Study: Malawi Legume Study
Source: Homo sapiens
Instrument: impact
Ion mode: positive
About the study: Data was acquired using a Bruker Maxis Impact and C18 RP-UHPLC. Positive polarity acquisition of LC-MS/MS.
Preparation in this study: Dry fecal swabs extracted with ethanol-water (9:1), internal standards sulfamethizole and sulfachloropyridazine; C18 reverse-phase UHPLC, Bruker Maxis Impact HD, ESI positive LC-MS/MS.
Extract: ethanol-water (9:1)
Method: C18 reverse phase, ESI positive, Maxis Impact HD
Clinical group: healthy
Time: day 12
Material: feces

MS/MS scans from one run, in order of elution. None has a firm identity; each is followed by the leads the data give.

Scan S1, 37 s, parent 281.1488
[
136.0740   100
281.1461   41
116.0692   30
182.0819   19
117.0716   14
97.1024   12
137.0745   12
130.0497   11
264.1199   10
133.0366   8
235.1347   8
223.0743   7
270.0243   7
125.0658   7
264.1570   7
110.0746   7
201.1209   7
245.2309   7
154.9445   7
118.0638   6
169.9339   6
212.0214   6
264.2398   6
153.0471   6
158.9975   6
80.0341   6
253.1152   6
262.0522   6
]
C14H21N2O4+; most likely C14H20N2O4 as [M+H]+. No structure assigned. This scan alone may not settle the call. (p = 0.80).
Peaks: m/z 80.0341 CH6NO3+ | m/z 97.1024 C7H13+ | m/z 116.0692 C5H10NO2+ | m/z 118.0638 C8H8N+ | m/z 130.0497 C5H8NO3+ | m/z 136.0740 C8H10NO+ | m/z 182.0819 C9H12NO3+ loss of C5H9NO

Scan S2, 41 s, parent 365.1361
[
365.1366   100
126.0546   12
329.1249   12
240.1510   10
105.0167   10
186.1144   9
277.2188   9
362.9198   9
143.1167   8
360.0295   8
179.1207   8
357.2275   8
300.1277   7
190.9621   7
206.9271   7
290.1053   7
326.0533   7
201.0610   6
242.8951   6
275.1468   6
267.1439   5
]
The ion is C20H22NaO5+. This ion alone may not settle the call.

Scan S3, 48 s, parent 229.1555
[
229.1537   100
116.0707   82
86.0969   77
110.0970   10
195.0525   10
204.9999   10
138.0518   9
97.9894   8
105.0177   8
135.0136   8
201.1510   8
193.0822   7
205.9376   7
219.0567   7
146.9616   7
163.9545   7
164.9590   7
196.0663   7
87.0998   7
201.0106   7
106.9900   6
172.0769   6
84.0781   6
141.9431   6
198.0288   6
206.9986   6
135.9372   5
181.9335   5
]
C11H21N2O3+; most likely C11H20N2O3 as [M+H]+. No structure assigned. Class: Carboxylic acids and derivatives. (p = 0.78).
Peaks: m/z 86.0969 C5H12N+ | m/z 110.0970 C7H12N+ | m/z 116.0707 C5H10NO2+ | m/z 229.1537 C11H21N2O3+ precursor
Ranked candidates for C11H20N2O3 [M+H]+: Leucylproline, CC(C)CC(N)C(=O)N1CCCC1C(=O)O: 0.21 | H-Ile-Pro-OH, CCC(C)C(N)C(=O)N1CCCC1C(=O)O: 0.14 | something else: 0.65

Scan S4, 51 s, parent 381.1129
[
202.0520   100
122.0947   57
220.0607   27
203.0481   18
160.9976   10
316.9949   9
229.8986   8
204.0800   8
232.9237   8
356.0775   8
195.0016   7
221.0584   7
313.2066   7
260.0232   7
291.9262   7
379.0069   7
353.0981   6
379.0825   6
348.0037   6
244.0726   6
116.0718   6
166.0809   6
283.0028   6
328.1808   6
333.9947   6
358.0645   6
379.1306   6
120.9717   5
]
Ion formula probably C17H21N2O6S+. (p = 0.57).
Peaks: m/z 116.0718 C5H10NO2+ | m/z 122.0947 C8H12N+ | m/z 204.0800 C15H10N+ | m/z 220.0607 C11H10NO4+ | m/z 260.0232 C9H10NO6S+ | m/z 283.0028 C10H7N2O6S+ loss of C7H14

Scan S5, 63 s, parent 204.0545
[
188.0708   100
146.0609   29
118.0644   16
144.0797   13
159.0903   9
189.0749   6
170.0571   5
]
Likely calcium adduct ion: CaC6H14NO4+. (p = 0.66)

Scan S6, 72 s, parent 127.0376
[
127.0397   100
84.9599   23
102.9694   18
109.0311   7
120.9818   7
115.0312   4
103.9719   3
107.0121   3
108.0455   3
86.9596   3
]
Likely inorganic or metal-containing ion. (p = 0.80)

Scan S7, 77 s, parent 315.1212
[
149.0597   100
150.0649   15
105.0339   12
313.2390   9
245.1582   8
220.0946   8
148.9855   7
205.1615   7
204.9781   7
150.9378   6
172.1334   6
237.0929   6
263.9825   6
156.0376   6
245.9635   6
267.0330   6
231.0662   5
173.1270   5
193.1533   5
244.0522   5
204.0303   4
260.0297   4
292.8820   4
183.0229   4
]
Likely Diethylene glycol dibenzoate, O=C(OCCOCCOC(=O)c1ccccc1)c1ccccc1 (C18H18O5, [M+H]+). This scan alone may not settle the call. (p = 0.86).
Peaks: m/z 105.0339 C7H5O+ benzoyl | m/z 149.0597 C9H9O2+ | m/z 231.0662 C13H11O4+ loss of C5H8O | m/z 237.0929 C16H13O2+ loss of C2H6O3
Ranked candidates for C18H18O5 [M+H]+: Diethylene glycol dibenzoate, O=C(OCCOCCOC(=O)c1ccccc1)c1ccccc1: 0.86 | something else: 0.14

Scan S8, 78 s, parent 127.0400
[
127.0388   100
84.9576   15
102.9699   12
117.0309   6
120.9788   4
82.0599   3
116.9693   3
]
Ion formula probably C6H7O3+. This scan alone may not settle the call.

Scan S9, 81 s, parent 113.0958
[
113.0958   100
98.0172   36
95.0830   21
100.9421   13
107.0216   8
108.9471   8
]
C7H13O+; most likely C7H12O as [M+H]+. No structure assigned.

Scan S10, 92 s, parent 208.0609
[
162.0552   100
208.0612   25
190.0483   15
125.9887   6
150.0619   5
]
C10H10NO4+; most likely C10H9NO4 as [M+H]+. No structure assigned. This scan alone may not settle the call. (p = 0.86).
Peaks: m/z 162.0552 C9H8NO2+ loss of CH2O2 | m/z 190.0483 C10H8NO3+ loss of H2O | m/z 208.0612 C10H10NO4+ precursor

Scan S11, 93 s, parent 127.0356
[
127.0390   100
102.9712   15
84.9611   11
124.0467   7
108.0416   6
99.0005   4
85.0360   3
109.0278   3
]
Likely inorganic or metal-containing ion. This scan alone may not settle the call. (p = 0.53)

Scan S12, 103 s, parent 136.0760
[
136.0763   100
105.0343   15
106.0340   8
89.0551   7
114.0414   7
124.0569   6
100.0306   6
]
Ion formula probably C8H10NO+.

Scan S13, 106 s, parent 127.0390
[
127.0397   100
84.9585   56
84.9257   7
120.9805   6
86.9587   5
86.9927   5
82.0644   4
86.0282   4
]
Ion formula probably C6H7O3+. This scan alone may not settle the call.

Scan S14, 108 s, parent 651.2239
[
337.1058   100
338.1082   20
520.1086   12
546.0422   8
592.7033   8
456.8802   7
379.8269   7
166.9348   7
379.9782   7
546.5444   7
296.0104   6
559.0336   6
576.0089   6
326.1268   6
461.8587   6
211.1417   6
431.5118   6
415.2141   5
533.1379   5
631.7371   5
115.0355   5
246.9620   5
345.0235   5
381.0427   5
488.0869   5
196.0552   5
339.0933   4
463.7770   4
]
Likely Diethylene glycol dibenzoate, O=C(OCCOCCOC(=O)c1ccccc1)c1ccccc1 (C18H18O5, [2M+Na]+). This ion alone may not settle the call. (p = 0.78).
Peaks: m/z 115.0355 C3H8NaO3+

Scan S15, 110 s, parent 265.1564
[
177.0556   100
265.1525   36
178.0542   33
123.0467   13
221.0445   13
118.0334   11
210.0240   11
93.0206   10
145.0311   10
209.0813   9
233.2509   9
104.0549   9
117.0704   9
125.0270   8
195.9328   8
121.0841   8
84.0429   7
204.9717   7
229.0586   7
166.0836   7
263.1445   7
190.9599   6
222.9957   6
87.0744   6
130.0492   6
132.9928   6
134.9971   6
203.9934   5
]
Ion formula probably C14H21N2O3+. (p = 0.52).
Peaks: m/z 84.0429 C4H6NO+ | m/z 117.0704 C9H9+ | m/z 121.0841 C5H13O3+ | m/z 130.0492 C5H8NO3+ | m/z 177.0556 C10H9O3+ loss of C4H12N2 | m/z 265.1525 C14H21N2O3+ precursor

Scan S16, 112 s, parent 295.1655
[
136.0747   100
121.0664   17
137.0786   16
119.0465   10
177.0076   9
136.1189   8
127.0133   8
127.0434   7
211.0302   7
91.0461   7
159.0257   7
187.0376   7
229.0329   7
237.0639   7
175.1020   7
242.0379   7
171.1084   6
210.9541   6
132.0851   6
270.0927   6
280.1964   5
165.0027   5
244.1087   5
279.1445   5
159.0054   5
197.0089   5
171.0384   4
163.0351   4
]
Tentatively H-Tyr-Ile-OH, CCC(C)C(NC(=O)C(N)Cc1ccc(O)cc1)C(=O)O or a related isomer (C15H22N2O4, [M+H]+). Class: Carboxylic acids and derivatives. (p = 0.59).
Peaks: m/z 119.0465 C3H7N2O3+ | m/z 121.0664 C8H9O+ | m/z 127.0133 C4H3N2O3+ | m/z 136.0747 C8H10NO+ | m/z 171.0384 C6H7N2O4+
Ranked candidates for C15H22N2O4 [M+H]+: H-Tyr-Leu-OH, CC(C)CC(NC(=O)C(N)Cc1ccc(O)cc1)C(=O)O: 0.15 | H-Tyr-Ile-OH, CCC(C)C(NC(=O)C(N)Cc1ccc(O)cc1)C(=O)O: 0.04 | something else: 0.81

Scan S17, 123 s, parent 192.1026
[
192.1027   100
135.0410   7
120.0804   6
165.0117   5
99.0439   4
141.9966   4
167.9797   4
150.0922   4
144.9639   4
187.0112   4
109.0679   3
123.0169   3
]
Ion formula probably C11H14NO2+. This scan alone may not settle the call.

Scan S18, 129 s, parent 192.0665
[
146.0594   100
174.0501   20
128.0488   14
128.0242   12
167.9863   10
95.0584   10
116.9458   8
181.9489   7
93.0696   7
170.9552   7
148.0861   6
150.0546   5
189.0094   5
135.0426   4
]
Likely (2-oxo-2,3-dihydro-1H-indol-3-yl)acetic acid, O=C(O)CC1C(O)=Nc2ccccc21 (C10H9NO3, [M+H]+). Class: Indoles and derivatives. (p = 0.73).
Peaks: m/z 93.0696 C7H9+ loss of C3HNO3 | m/z 128.0488 C9H6N+ loss of CH2O2 + H2O | m/z 135.0426 C8H7O2+ loss of C2H3NO | m/z 146.0594 C9H8NO+ loss of CH2O2 | m/z 150.0546 C8H8NO2+ loss of C2H2O
Ranked candidates for C10H9NO3 [M+H]+: (2-oxo-2,3-dihydro-1H-indol-3-yl)acetic acid, O=C(O)CC1C(O)=Nc2ccccc21: 0.73 | 4-hydroxy-1,2-dihydroquinoline-2-carboxylic acid, O=C(O)C1C=C(O)c2ccccc2N1: 0.03 | something else: 0.24

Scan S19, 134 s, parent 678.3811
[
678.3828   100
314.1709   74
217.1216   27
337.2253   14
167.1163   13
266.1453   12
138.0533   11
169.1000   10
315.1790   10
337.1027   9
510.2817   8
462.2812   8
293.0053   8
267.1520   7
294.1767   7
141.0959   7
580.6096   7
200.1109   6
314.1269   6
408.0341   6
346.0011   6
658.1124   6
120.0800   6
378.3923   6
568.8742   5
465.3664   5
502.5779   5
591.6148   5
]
C32H52N7O9+; most likely C32H51N7O9 as [M+H]+. No structure assigned. Class: Polypeptides. This scan alone may not settle the call. (p = 0.87).
Peaks: m/z 120.0800 C8H10N+ | m/z 169.1000 C13H13+ | m/z 266.1453 C8H20N5O5+ | m/z 267.1520 C17H19N2O+ | m/z 294.1767 C10H24N5O5+ | m/z 678.3828 C32H52N7O9+ precursor
Ranked candidates for C32H51N7O9 [M+H]+: CC(N)C(=O)N1CCCC1C(=O)N1CCCC1C(=O)NC(C(=O)N1CCCC1C(=O)N1CCCC1C(=O)NC(C(=O)O)C(C)O)C(C)C (in silico): 0.16 | something else: 0.84
